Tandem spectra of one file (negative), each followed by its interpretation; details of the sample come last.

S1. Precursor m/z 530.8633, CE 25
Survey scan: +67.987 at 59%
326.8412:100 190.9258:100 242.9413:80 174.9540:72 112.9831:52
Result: Likely inorganic or metal-containing ion. Retention time: 3.7 min.

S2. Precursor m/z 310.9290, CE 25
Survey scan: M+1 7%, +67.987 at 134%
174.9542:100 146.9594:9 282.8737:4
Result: Likely inorganic or metal-containing ion. Retention time: 3.8 min.

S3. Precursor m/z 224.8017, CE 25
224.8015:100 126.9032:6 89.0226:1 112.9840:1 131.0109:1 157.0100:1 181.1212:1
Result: Likely inorganic or metal-containing ion. A better scan would help confirm this. Retention time: 3.8 min.

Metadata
Source: Mus musculus
MS platform: Thermo Q Exactive Plus Orbitrap
Study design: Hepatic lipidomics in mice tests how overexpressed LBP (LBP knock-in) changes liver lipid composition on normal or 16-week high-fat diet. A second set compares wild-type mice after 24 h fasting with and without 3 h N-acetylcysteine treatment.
Material: liver
Treatment: normal diet
Method: negative mode, reversed phase C18
Time: 16 weeks
Genotype: wild type
Project: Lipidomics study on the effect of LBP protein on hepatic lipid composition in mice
